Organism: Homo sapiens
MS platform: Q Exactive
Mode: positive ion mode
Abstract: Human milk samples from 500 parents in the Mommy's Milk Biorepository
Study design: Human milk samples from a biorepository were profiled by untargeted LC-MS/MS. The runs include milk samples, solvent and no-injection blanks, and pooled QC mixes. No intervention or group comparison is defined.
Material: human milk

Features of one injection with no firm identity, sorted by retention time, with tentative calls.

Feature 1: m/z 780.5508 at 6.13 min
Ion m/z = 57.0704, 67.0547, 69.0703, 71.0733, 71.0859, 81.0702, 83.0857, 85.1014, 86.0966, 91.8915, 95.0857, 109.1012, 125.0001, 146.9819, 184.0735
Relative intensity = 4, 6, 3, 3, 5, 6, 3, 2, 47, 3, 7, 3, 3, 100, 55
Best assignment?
Ion formula probably C44H79NO8P+. Confidence 0.69.
Peak formulas, by exact mass: 67.0547 C5H7+; 71.0859 C5H11+; 81.0702 C6H9+; 86.0966 C5H12N+; 95.0857 C7H11+; 184.0735 C5H15NO4P+

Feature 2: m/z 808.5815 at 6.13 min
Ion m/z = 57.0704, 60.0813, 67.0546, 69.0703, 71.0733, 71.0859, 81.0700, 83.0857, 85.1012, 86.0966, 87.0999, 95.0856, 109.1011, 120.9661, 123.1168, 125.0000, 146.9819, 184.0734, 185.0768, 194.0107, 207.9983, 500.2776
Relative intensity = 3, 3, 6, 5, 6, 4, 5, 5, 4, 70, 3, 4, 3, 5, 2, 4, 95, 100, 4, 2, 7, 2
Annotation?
Ion formula probably C44H84NNaO8P+. Confidence 0.52.
Peak formulas, by exact mass: 67.0546 C5H7+; 69.0703 C5H9+; 81.0700 C6H9+; 83.0857 C6H11+; 85.1012 C6H13+; 86.0966 C5H12N+; 95.0856 C7H11+; 146.9819 C2H5NaO4P+; 207.9983 C3H8NNaO6P+

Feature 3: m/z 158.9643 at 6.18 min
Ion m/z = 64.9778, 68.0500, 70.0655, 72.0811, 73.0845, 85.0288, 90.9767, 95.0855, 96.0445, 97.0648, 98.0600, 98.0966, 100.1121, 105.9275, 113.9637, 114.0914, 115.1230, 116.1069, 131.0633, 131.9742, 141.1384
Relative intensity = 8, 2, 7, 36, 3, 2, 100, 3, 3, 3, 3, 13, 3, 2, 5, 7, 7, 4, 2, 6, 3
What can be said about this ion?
Reads as inorganic or metal-containing ion. This scan alone may not settle the call. Confidence 0.78.

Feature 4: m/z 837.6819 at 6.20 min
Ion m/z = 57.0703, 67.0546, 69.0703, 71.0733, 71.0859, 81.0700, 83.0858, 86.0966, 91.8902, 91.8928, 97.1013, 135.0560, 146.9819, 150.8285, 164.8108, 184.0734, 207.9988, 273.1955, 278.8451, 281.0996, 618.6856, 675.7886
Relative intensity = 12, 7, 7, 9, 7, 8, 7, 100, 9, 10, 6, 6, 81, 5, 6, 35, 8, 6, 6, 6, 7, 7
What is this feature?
Fragments with one fitting formula: 97.1013 C7H13+, 86.0966 C5H12N+, 83.0858 C6H11+, 81.0700 C6H9+, 71.0859 C5H11+, 69.0703 C5H9+, 67.0546 C5H7+, 57.0703 C4H9+. No formula scored well. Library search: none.

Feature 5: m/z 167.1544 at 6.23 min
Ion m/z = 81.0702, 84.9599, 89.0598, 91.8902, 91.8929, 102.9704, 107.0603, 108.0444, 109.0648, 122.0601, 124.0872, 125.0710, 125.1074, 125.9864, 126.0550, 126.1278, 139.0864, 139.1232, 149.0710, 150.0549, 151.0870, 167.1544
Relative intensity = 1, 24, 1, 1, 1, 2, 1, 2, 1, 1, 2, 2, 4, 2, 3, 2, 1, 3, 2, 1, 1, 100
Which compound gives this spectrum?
Ion formula probably C10H19N2+. May be an in-source fragment.

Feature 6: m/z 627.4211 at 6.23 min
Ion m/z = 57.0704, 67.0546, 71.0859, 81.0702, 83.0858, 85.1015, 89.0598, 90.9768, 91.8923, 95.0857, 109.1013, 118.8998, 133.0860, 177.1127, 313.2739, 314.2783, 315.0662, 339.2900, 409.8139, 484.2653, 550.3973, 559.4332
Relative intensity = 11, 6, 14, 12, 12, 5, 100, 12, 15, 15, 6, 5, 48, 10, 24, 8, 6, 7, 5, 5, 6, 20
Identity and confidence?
Fragments with one fitting formula: 133.0860 C6H13O3+, 109.1013 C8H13+, 95.0857 C7H11+, 89.0598 C4H9O2+, 85.1015 C6H13+, 83.0858 C6H11+, 81.0702 C6H9+, 71.0859 C5H11+, 67.0546 C5H7+. Formula candidates: C33H59N2O9+, score 0.13. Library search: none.

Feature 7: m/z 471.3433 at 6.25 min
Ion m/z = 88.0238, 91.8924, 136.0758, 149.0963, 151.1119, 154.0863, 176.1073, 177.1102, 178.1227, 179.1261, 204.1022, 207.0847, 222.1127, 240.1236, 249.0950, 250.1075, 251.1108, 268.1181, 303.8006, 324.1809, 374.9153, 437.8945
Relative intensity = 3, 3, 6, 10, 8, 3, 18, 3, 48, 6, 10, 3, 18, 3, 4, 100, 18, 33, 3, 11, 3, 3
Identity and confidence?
Fragments with one fitting formula: 151.1119 C10H15O+, 149.0963 C10H13O+, 136.0758 C8H10NO+. No formula scored well. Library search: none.

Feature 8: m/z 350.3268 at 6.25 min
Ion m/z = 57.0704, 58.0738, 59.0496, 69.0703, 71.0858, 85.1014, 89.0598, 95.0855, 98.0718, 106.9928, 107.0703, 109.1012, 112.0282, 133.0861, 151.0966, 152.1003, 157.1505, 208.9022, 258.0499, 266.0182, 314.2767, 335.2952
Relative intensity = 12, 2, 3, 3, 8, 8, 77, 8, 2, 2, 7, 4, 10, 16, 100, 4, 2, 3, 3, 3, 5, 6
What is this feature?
[M+NH4]+ of C19H40O4; a weak lead is 2-[2-(2-tridecoxyethoxy)ethoxy]ethanol, CCCCCCCCCCCCCOCCOCCOCCO or something close to it. Confidence 0.56.
Peak formulas, by exact mass: 57.0704 C4H9+; 71.0858 C5H11+; 85.1014 C6H13+; 95.0855 C7H11+; 107.0703 C4H11O3+; 109.1012 C8H13+; 151.0966 C6H15O4+ loss of C13H29N
Possible structures for C19H40O4 [M+NH4]+ (probability): 2-[2-(2-tridecoxyethoxy)ethoxy]ethanol, CCCCCCCCCCCCCOCCOCCOCCO 0.56; 2-[2-[2-(11-methyldodecoxy)ethoxy]ethoxy]ethanol, CC(C)CCCCCCCCCCOCCOCCOCCO 0.07; not listed 0.37
